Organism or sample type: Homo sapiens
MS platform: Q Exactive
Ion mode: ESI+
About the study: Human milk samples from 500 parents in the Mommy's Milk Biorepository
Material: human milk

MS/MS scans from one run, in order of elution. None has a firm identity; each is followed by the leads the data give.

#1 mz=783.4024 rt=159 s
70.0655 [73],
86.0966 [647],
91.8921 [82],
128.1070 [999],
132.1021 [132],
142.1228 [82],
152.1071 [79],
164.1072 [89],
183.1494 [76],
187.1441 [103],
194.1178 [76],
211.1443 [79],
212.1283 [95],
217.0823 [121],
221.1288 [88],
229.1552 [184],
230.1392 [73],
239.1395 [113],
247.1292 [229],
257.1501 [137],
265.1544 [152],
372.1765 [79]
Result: Low-mass fragments fit 164.1072 C10H14NO+, 152.1071 C9H14NO+, 142.1228 C8H16NO+, 132.1021 C6H14NO2+, 128.1070 C7H14NO+, 86.0966 C5H12N+, 70.0655 C4H8N+. Possible markers: 86.0966 (leucine or isoleucine immonium). Formula: undetermined. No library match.

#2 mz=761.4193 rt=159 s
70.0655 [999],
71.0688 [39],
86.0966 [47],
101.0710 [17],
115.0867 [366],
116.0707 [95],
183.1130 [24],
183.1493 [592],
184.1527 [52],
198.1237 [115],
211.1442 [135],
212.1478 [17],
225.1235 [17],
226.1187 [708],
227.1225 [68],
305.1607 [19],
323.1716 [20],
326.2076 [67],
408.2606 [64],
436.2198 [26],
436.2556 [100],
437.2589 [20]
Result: Low-mass fragments fit 116.0707 C5H10NO2+, 115.0867 C5H11N2O+, 70.0655 C4H8N+. Possible markers: 70.0655 (proline immonium). Formula: undetermined. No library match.

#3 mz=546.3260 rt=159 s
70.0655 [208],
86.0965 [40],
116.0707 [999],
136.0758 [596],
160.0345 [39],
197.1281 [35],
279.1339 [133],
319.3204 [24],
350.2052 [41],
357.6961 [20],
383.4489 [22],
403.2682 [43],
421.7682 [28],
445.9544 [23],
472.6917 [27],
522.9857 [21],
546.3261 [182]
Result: Low-mass fragments fit 136.0758 C8H10NO+, 116.0707 C5H10NO2+, 70.0655 C4H8N+. Possible markers: 136.0758 (tyrosine immonium), 70.0655 (proline immonium). Formula: undetermined. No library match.

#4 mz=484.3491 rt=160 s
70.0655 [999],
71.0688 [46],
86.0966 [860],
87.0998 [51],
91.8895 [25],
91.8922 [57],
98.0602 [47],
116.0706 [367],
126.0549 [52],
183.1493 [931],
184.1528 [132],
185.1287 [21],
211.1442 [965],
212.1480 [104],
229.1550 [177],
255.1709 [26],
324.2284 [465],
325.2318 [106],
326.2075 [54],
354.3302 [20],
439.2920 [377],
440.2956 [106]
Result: Precursor loses C2H7N to 439.2920. Low-mass fragments fit 126.0549 C6H8NO2+, 116.0706 C5H10NO2+, 86.0966 C5H12N+, 70.0655 C4H8N+. Possible markers: 86.0966 (leucine or isoleucine immonium), 70.0655 (proline immonium). Formula: undetermined. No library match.

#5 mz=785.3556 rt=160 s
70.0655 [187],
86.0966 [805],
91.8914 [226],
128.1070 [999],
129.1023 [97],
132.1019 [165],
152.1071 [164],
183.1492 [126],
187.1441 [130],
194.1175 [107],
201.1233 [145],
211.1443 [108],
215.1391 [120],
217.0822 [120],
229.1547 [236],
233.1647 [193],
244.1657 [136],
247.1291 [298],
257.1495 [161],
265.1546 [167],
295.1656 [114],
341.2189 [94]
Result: Low-mass fragments fit 152.1071 C9H14NO+, 132.1019 C6H14NO2+, 129.1023 C6H13N2O+, 128.1070 C7H14NO+, 86.0966 C5H12N+, 70.0655 C4H8N+. Possible markers: 86.0966 (leucine or isoleucine immonium), 70.0655 (proline immonium). Formula: undetermined. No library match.

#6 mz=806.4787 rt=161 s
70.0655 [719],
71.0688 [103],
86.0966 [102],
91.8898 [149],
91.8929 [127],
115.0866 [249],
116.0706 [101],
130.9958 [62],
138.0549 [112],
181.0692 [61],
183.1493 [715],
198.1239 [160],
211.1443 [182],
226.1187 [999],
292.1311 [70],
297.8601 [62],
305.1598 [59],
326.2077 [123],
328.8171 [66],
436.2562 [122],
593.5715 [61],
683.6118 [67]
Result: Low-mass fragments fit 138.0549 C7H8NO2+, 116.0706 C5H10NO2+, 115.0866 C5H11N2O+, 86.0966 C5H12N+, 70.0655 C4H8N+. Possible markers: 70.0655 (proline immonium). Formula: undetermined. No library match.

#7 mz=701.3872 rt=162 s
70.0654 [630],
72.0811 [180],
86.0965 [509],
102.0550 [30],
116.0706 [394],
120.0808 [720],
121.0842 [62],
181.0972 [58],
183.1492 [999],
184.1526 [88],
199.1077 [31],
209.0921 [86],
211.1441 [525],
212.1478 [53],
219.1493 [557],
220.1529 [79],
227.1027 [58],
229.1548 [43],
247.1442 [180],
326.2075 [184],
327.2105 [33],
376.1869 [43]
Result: Best ion formula, uncertain: C35H53N6O9+.
Peak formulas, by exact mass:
376.1869: C19H26N3O5+
326.2075: C16H28N3O4+
247.1442: C14H19N2O2+
229.1548: C11H21N2O3+
227.1027: C10H15N2O4+
219.1493: C13H19N2O+
211.1441: C11H19N2O2+
209.0921: C10H13N2O3+
183.1492: C10H19N2O+
181.0972: C9H13N2O2+
120.0808: C8H10N+
116.0706: C5H10NO2+
86.0965: C5H12N+
72.0811: C4H10N+
70.0654: C4H8N+

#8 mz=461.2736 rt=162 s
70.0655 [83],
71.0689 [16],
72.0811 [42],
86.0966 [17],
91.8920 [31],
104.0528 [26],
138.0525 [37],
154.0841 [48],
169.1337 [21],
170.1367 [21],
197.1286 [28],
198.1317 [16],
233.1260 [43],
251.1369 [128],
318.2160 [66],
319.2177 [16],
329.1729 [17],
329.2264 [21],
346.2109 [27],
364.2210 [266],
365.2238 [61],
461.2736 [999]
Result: Likely formula C22H38N4O5 ([M+Na]+, ion C22H38N4NaO5+). Likely class: Polypeptides.
Peak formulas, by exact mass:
461.2736: C22H38N4NaO5+ (precursor)
364.2210: C17H31N3NaO4+ (C5H7NO lost)
346.2109: C17H29N3NaO3+ (C5H9NO2 lost)
329.1729: C18H26NaO4+ (C4H12N4O lost)
318.2160: C16H29N3NaO2+ (C6H9NO3 lost)
251.1369: C11H20N2NaO3+
233.1260: C11H18N2NaO2+
197.1286: C10H17N2O2+
169.1337: C9H17N2O+
154.0841: C6H13NNaO2+
138.0525: C5H9NNaO2+
86.0966: C5H12N+
72.0811: C4H10N+
70.0655: C4H8N+

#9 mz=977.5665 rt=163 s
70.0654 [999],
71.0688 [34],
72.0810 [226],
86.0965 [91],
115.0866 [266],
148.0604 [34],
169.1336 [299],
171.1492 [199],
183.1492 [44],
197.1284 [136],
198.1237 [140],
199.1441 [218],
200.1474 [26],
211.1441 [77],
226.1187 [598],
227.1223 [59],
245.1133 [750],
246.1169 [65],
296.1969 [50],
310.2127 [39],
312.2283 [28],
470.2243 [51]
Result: Low-mass fragments fit 171.1492 C9H19N2O+, 169.1336 C9H17N2O+, 115.0866 C5H11N2O+, 86.0965 C5H12N+, 72.0810 C4H10N+, 70.0654 C4H8N+. Possible markers: 70.0654 (proline immonium). Formula: undetermined. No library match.

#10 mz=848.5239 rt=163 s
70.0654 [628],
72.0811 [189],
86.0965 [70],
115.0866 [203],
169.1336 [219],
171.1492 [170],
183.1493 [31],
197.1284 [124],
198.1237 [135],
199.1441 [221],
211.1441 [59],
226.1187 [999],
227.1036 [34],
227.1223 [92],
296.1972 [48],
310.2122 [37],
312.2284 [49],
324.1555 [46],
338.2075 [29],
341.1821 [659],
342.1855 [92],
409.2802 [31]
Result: Low-mass fragments fit 171.1492 C9H19N2O+, 169.1336 C9H17N2O+, 115.0866 C5H11N2O+, 86.0965 C5H12N+, 72.0811 C4H10N+, 70.0654 C4H8N+. Possible markers: 70.0654 (proline immonium). Formula: undetermined. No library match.

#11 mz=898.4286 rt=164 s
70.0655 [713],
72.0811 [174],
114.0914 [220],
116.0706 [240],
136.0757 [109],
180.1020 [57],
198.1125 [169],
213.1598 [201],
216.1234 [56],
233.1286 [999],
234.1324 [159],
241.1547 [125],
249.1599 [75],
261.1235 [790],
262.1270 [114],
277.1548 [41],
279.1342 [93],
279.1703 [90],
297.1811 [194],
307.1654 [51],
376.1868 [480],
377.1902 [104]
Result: Low-mass fragments fit 136.0757 C8H10NO+, 116.0706 C5H10NO2+, 114.0914 C6H12NO+, 72.0811 C4H10N+, 70.0655 C4H8N+. Possible markers: 70.0655 (proline immonium). Formula: undetermined. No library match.

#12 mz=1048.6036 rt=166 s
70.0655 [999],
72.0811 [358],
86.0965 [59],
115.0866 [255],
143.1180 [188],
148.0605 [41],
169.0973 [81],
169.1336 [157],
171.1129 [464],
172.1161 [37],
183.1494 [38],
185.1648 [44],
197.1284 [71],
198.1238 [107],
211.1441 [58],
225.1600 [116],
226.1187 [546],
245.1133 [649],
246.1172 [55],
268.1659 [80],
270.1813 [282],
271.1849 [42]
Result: Low-mass fragments fit 171.1129 C8H15N2O2+, 169.1336 C9H17N2O+, 169.0973 C8H13N2O2+, 143.1180 C7H15N2O+, 115.0866 C5H11N2O+, 86.0965 C5H12N+, 72.0811 C4H10N+, 70.0655 C4H8N+. Possible markers: 70.0655 (proline immonium). Formula: undetermined. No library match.

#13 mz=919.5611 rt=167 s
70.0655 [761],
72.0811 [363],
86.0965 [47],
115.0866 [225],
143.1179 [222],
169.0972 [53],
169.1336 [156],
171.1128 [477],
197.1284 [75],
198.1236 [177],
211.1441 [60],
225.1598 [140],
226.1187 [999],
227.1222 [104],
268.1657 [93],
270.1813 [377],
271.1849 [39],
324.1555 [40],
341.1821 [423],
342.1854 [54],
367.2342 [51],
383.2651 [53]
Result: Low-mass fragments fit 171.1128 C8H15N2O2+, 169.1336 C9H17N2O+, 169.0972 C8H13N2O2+, 143.1179 C7H15N2O+, 115.0866 C5H11N2O+, 72.0811 C4H10N+, 70.0655 C4H8N+. Possible markers: 70.0655 (proline immonium). Formula: undetermined. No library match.

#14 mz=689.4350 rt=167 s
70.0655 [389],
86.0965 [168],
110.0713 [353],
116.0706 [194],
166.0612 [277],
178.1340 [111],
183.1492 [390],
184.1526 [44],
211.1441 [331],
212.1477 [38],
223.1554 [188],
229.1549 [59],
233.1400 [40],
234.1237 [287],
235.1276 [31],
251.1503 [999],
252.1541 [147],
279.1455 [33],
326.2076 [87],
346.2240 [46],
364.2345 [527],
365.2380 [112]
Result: Tentatively CC(C)CC(N)C(=O)NC(Cc1cnc[nH]1)C(=O)NC(CC(C)C)C(=O)N1CCCC1C(=O)NC(CC(C)C)C(=O)N1CCCC1C(=O)O or a related isomer (C34H56N8O7, [M+H]+). Likely class: Polypeptides.
Peak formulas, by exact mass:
364.2345: C18H30N5O3+
346.2240: C18H28N5O2+
326.2076: C16H28N3O4+
251.1503: C12H19N4O2+
234.1237: C12H16N3O2+
229.1549: C11H21N2O3+
223.1554: C11H19N4O+
211.1441: C11H19N2O2+
183.1492: C10H19N2O+
178.1340: C10H16N3+
166.0612: C7H8N3O2+
116.0706: C5H10NO2+
110.0713: C5H8N3+
86.0965: C5H12N+
70.0655: C4H8N+
Structure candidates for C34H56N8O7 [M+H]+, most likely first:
CC(C)CC(N)C(=O)NC(Cc1cnc[nH]1)C(=O)NC(CC(C)C)C(=O)N1CCCC1C(=O)NC(CC(C)C)C(=O)N1CCCC1C(=O)O (0.63)
not listed (0.37)

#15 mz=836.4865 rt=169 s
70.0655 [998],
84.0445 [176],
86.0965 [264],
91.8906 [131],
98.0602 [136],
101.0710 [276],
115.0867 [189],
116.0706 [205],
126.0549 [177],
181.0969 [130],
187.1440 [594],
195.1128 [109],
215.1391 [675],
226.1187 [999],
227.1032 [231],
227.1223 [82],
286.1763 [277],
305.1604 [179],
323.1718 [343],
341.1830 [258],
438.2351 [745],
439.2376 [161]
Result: Low-mass fragments fit 126.0549 C6H8NO2+, 116.0706 C5H10NO2+, 115.0867 C5H11N2O+, 101.0710 C4H9N2O+, 98.0602 C5H8NO+, 86.0965 C5H12N+, 84.0445 C4H6NO+, 70.0655 C4H8N+. Possible markers: 86.0965 (leucine or isoleucine immonium), 84.0445 (glutamate or glutamine fragment), 70.0655 (proline immonium). Formula: undetermined. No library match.
